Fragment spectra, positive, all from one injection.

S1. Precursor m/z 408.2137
120.0805 (100), 136.0756 (22, C8H10NO+), 249.1225 (15, C13H17N2O3+), 243.1336 (13, C11H19N2O4+), 197.1279 (10, C10H17N2O2+), 121.0828 (10), 86.0969 (9, C5H12N+), 132.1023 (9, C6H14NO2+)
ID: Tentatively Glu-Ile-Phe, CCC(C)C(NC(=O)C(N)CCC(=O)O)C(=O)NC(Cc1ccccc1)C(=O)O or a related isomer (C20H29N3O6, [M+H]+). Likely class: Polypeptides. RT 207 s.
Structure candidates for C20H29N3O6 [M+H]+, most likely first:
Glu-Phe-Ile, CCC(C)C(NC(=O)C(Cc1ccccc1)NC(=O)C(N)CCC(=O)O)C(=O)O (0.10)
Glu-Ile-Phe, CCC(C)C(NC(=O)C(N)CCC(=O)O)C(=O)NC(Cc1ccccc1)C(=O)O (0.07)
something else (0.83)

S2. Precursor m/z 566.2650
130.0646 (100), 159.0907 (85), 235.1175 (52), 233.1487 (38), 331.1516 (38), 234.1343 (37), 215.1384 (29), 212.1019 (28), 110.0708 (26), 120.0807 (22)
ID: Small ions: 130.0646 C9H8N+, 110.0708 C5H8N3+. Often a marker: 130.0646 (indole methylene), 110.0708 (histidine immonium); isomers are possible. RT 208 s.

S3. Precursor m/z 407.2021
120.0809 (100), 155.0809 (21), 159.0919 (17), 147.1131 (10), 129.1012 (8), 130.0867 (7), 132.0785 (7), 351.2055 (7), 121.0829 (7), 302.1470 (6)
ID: Small ions: 155.0809 C7H11N2O2+. RT 208 s.

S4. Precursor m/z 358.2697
86.0970 (100, C5H12N+), 199.1786 (35), 110.0714 (23, C5H8N3+), 120.0806 (18), 245.1860 (14, C12H25N2O3+), 87.1022 (6), 166.0990 (6), 129.0980 (6), 246.1915 (5), 147.1106 (4)
ID: Likely formula C18H35N3O4 ([M+H]+, ion C18H36N3O4+). A better scan would help confirm this. RT 209 s.

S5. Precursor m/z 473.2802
120.0806 (100), 143.1175 (54, C7H15N2O+), 185.0916 (32, C8H13N2O3+), 314.6924 (27), 171.1121 (19, C8H15N2O2+), 157.0975 (19, C7H13N2O2+), 175.1187 (19, C6H15N4O2+), 331.2097 (17), 229.1550 (16, C11H21N2O3+), 215.1140 (16, C8H15N4O3+)
ID: Likely formula C22H40N4O5S ([M+H]+, ion C22H41N4O5S+). A better scan would help confirm this. RT 210 s.

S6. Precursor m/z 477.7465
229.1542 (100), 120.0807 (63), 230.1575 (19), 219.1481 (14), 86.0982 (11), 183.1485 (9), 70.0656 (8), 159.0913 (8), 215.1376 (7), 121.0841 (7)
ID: Small ions: 159.0913 C10H11N2+. RT 210 s.

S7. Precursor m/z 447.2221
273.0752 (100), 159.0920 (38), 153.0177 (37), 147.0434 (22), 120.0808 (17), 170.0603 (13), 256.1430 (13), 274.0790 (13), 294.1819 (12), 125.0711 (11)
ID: Small ions: 125.0711 C6H9N2O+. RT 212 s.

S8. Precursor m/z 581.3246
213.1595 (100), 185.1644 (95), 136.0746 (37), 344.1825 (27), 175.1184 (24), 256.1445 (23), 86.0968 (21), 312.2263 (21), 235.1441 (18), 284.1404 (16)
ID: No confident match or formula. RT 215 s.

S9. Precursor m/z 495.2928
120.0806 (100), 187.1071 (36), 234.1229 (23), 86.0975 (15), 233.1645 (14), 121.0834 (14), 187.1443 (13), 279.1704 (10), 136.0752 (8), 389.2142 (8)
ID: Small ions: 136.0752 C8H10NO+. RT 216 s.

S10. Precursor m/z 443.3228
185.1644 (100, C10H21N2O+), 86.0970 (52, C5H12N+), 213.1589 (47, C11H21N2O2+), 231.1689 (41, C11H23N2O3+), 136.0755 (37, C8H10NO+), 171.1489 (34, C9H19N2O+), 120.0795 (28), 199.1416 (23), 159.0918 (18, C10H11N2+), 173.1296 (18)
ID: Best ion formula, uncertain: C22H43N4O5+. RT 217 s.

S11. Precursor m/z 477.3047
221.1276 (100, C12H17N2O2+), 215.1384 (71, C10H19N2O3+), 263.1393 (70, C14H19N2O3+), 86.0964 (69, C5H12N+), 120.0810 (66), 199.1794 (45, C11H23N2O+), 249.1256 (23, C16H15N3+•), 217.1355 (20), 173.1251 (19), 187.1438 (19, C9H19N2O2+)
ID: Best ion formula, uncertain: C23H42N4NaO5+. Another ion of the same compound would help confirm this. RT 217 s.

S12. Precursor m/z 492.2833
120.0801 (100), 187.1073 (64, C8H15N2O3+), 234.1231 (21, C12H16N3O2+), 279.1711 (15), 215.1007 (15, C7H13N5O3+•), 233.1647 (11, C14H21N2O+), 201.1237 (8, C9H17N2O3+), 142.0848 (8), 219.1480 (8, C13H19N2O+), 121.0828 (7)
ID: Likely formula C24H37N5O6 ([M+H]+, ion C24H38N5O6+). Likely class: Polypeptides. A better scan would help confirm this. RT 217 s.
Structure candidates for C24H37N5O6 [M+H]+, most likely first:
CCC(C)C(NC(=O)C(NC(=O)C(CC(N)=O)NC(=O)C(N)Cc1ccccc1)C(C)C)C(=O)O (in silico) (0.07)
CC(C)CC(NC(=O)C(NC(=O)C(CC(N)=O)NC(=O)C(N)Cc1ccccc1)C(C)C)C(=O)O (in silico) (0.06)
something else (0.87)

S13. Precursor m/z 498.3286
229.1540 (100, C11H21N2O3+), 143.1177 (33, C7H15N2O+), 171.1131 (23, C8H15N2O2+), 323.2335 (17), 86.0972 (16, C5H12N+), 126.0216 (16), 159.0904 (14, C10H11N2+), 120.0806 (12), 110.0718 (12, C5H8N3+), 230.1541 (11, C15H20NO+)
ID: Best ion formula, uncertain: C24H44N5O6+. RT 219 s.
Structure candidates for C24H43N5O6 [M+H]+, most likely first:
CC(C)CC(NC(=O)C1CCCN1C(=O)C(NC(=O)C(NC(=O)C(C)N)C(C)C)C(C)C)C(=O)O (0.09)
CCC(C)C(NC(=O)C(NC(=O)C(NC(=O)C(C)N)C(C)C)C(C)C)C(=O)N1CCCC1C(=O)O (in silico) (0.05)
something else (0.86)

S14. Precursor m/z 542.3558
215.1385 (100, C10H19N2O3+), 229.1551 (24, C11H21N2O3+), 197.1282 (19, C10H17N2O2+), 216.1422 (18), 136.0752 (17, C8H10NO+), 86.0974 (13), 120.0803 (13), 187.1427 (13), 328.2212 (10, C16H30N3O4+), 159.0913 (10, C10H11N2+)
ID: Likely formula C26H47N5O7 ([M+H]+, ion C26H48N5O7+). RT 220 s.

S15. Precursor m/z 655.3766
229.1537 (100, C11H21N2O3+), 315.1668 (48, C14H19N8O+), 299.1383 (43, C17H19N2O3+), 327.1339 (38), 428.2508 (35), 136.0745 (29, C8H10NO+), 86.0971 (22, C5H12N+), 400.2571 (21), 147.0764 (21, C5H11N2O3+), 297.1572 (18, C14H17N8+)
ID: Best ion formula, uncertain: C29H51N8O9+. The call may need more than this one scan. RT 220 s.

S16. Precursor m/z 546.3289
229.1540 (100, C11H21N2O3+), 191.1179 (33, C11H15N2O+), 219.1113 (27, C10H13N5O+•), 120.0806 (17), 230.1580 (13)
ID: Likely formula C28H43N5O6 ([M+H]+, ion C28H44N5O6+). Likely class: Polypeptides. RT 223 s.

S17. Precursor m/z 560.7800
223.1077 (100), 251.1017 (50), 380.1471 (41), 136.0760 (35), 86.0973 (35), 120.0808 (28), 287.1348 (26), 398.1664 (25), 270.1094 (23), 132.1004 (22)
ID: Unknown. RT 223 s.

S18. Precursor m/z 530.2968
229.1550 (100, C11H21N2O3+), 284.1238 (55, C12H18N3O5+), 155.0820 (52, C7H11N2O2+), 186.1229 (44, C8H16N3O2+), 159.0914 (35, C10H11N2+), 120.0810 (34), 127.0859 (28, C6H11N2O+), 86.0961 (25, C5H12N+), 397.2083 (23, C18H29N4O6+), 230.1572 (22)
ID: Tentatively CCC(C)C(NC(=O)C1CCCN1C(=O)C(Cc1ccccc1)NC(=O)C1CCCN1C(=O)CN)C(=O)O or a related isomer (C27H39N5O6, [M+H]+). RT 223 s.
Structure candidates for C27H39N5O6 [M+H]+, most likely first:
CCC(C)C(NC(=O)C1CCCN1C(=O)C(Cc1ccccc1)NC(=O)C1CCCN1C(=O)CN)C(=O)O (0.28)
CC(C)CC(NC(=O)C1CCCN1C(=O)C(Cc1ccccc1)NC(=O)C1CCCN1C(=O)CN)C(=O)O (0.17)
something else (0.55)

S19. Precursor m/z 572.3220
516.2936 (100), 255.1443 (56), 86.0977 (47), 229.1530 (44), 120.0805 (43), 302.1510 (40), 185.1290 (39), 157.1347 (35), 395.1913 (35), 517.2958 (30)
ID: Unknown. RT 225 s.

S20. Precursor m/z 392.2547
120.0805 (100), 86.0966 (17, C5H12N+), 233.1649 (11, C14H21N2O+), 143.1176 (7, C7H15N2O+), 245.1857 (4, C12H25N2O3+), 185.0912 (4, C8H13N2O3+)
ID: Tentatively Phe-Leu-Ile, CCC(C)C(NC(=O)C(CC(C)C)NC(=O)C(N)Cc1ccccc1)C(=O)O or a related isomer (C21H33N3O4, [M+H]+). Likely class: Polypeptides. RT 229 s.

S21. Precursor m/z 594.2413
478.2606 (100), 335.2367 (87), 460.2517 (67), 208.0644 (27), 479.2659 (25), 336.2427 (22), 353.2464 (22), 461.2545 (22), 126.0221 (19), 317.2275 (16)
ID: Likely formula C26H43NO10S2 ([M+H]+, ion C26H44NO10S2+). RT 230 s.

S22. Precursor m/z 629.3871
229.1547 (100, C11H21N2O3+), 201.1231 (61, C9H17N2O3+), 173.1281 (46, C8H17N2O2+), 316.1858 (30, C14H26N3O5+), 314.2064 (23, C15H28N3O4+), 86.0971 (20, C5H12N+), 185.0912 (17, C8H13N2O3+), 230.1572 (16), 401.2390 (14, C18H33N4O6+), 534.2213 (9)
ID: Likely formula C29H52N6O9 ([M+H]+, ion C29H53N6O9+). RT 231 s.

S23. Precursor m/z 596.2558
462.2672 (100, C22H40NO9+), 337.2520 (46, C24H33O+), 463.2708 (32), 126.0213 (14, C2H8NO3S+), 338.2562 (14), 319.2419 (14, C24H31+), 227.1423 (12, C16H19O+), 208.0635 (11, C7H14NO4S+), 464.2691 (8), 480.2771 (8)
ID: Tentatively 3-Sulfocholyltaurine, CC(CCC(=O)NCCS(=O)(=O)O)C1CCC2C3C(O)CC4CC(OS(=O)(=O)O)CCC4(C)C3CC(O)C12C or a related isomer (C26H45NO10S2, [M+H]+). RT 233 s.
Structure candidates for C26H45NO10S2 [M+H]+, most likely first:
3-Sulfocholyltaurine, CC(CCC(=O)NCCS(=O)(=O)O)C1CCC2C3C(O)CC4CC(OS(=O)(=O)O)CCC4(C)C3CC(O)C12C (0.40)
CC(CCC(=O)NCCS(=O)(=O)O)C1CCC2C3C(OS(=O)(=O)O)CC4CC(O)CCC4(C)C3CC(O)C12C (0.13)
CC(CCC(=O)NCCS(=O)(=O)O)C1CCC2C3C(OS(=O)(=O)O)C(O)C4CC(O)CCC4(C)C3CCC12C (0.06)
something else (0.41)

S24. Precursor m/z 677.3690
451.2018 (100, C23H33NO6S+•), 536.2349 (51), 155.0809 (35, C7H11N2O2+), 297.1269 (27), 302.1502 (24, C16H20N3O3+), 120.0806 (21), 452.2019 (19), 537.2379 (15), 554.2457 (11), 205.0982 (9)
ID: Likely formula C33H52N6O7S ([M+H]+, ion C33H53N6O7S+). Likely class: Polypeptides. RT 236 s.

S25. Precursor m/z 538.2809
148.0027 (100), 502.2606 (19), 520.2684 (15, C26H43NNaO6S+), 536.2358 (15), 484.2462 (14), 538.2878 (13), 518.2252 (13), 503.2631 (9), 229.1545 (8), 395.2552 (8)
ID: Likely formula C26H45NO7S ([M+Na]+, ion C26H45NNaO7S+). Likely class: Steroids and steroid derivatives. RT 238 s.
Structure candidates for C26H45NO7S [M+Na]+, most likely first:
taurohyocholic acid, CC(CCC(=O)NCCS(=O)(=O)O)C1CCC2C3C(O)C(O)C4CC(O)CCC4(C)C3CCC12C (0.30)
CC(CCC(=O)NCCS(=O)(=O)O)C1CCC2C3C(O)CC4CC(O)CCC4(C)C3C(O)CC12C (0.04)
CC(CCC(=O)NCCS(=O)(=O)O)C1CCC2C3CC(O)C4CC(O)CCC4(C)C3CC(O)C12C (0.04)
something else (0.62)

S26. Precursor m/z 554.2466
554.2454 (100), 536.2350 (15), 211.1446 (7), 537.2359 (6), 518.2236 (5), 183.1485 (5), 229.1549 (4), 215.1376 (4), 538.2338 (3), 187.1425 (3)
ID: Precursor loses H2O to 536.2350, 2 H2O to 518.2236. RT 240 s.

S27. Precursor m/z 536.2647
148.0031 (100), 411.2514 (84), 147.0773 (45, C8H12NaO+), 536.2665 (32, C26H43NNaO7S+ precursor), 130.0495 (29, C5H8NO3+), 518.2538 (29, C26H41NNaO6S+), 412.2581 (22, C24H37NaO4+•), 500.2420 (17), 337.2518 (17), 129.0650 (16)
ID: Tentatively CC(CCC(=O)NCCS(=O)(=O)O)C1CCC2C3C(O)CC4CC(O)CCC4(C)C3CC(=O)C12C or a related isomer (C26H43NO7S, [M+Na]+). Likely class: Steroids and steroid derivatives. RT 246 s.

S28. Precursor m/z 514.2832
353.2471 (100, C24H33O2+), 335.2367 (78, C24H31O+), 126.0212 (64, C2H8NO3S+), 478.2637 (51), 354.2505 (32), 336.2397 (24), 227.1425 (23, C16H19O+), 208.0624 (22, C7H14NO4S+), 371.2577 (22, C24H35O3+), 243.1733 (21, C17H23O+)
ID: Tentatively 7-oxo-taurodeoxycholate, CC(CCC(=O)NCCS(=O)(=O)O)C1CCC2C3C(=O)CC4CC(O)CCC4(C)C3CC(O)C12C (C26H43NO7S, [M+H]+). RT 247 s.
Structure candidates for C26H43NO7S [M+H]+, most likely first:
7-oxo-taurodeoxycholate, CC(CCC(=O)NCCS(=O)(=O)O)C1CCC2C3C(=O)CC4CC(O)CCC4(C)C3CC(O)C12C (0.67)
something else (0.33)

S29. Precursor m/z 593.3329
343.1643 (100, C19H23N2O4+), 344.1718 (79, C19H24N2O4+•), 593.3342 (29, C33H45N4O6+ precursor), 345.1755 (18), 591.3176 (17), 468.2481 (16, C26H34N3O5+), 469.2552 (15, C26H35N3O5+•), 470.2604 (6), 466.2356 (5, C31H32NO3+), 467.2420 (5, C28H35O6+)
ID: Likely formula C33H44N4O6 ([M+H]+, ion C33H45N4O6+). Likely class: Tetrapyrroles and derivatives. RT 249 s.
Structure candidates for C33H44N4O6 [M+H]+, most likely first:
CCC1=C(C)C(=O)NC1CC1=NC(=Cc2[nH]c(CC3NC(=O)C(CC)C3C)c(C)c2CCC(=O)O)C(CCC(=O)O)=C1C (in silico) (0.12)
CCC=C(C)C(Cc1[nH]c(C=C2N=C(CC3NC(=O)C(C)=C3CC)C(C)=C2CCC(=O)O)c(CCC(=O)O)c1C)NC=O (0.04)
something else (0.84)

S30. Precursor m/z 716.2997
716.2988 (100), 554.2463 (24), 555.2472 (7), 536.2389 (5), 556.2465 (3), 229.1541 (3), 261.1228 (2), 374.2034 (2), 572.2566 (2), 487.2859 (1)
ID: Candidate ion formulas, none certain: C33H47N3NaO13+, score 0.44. Precursor loses C6H10O5 to 554.2463. RT 250 s.

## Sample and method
Source: Mus musculus
Acquired on: impact
Preparation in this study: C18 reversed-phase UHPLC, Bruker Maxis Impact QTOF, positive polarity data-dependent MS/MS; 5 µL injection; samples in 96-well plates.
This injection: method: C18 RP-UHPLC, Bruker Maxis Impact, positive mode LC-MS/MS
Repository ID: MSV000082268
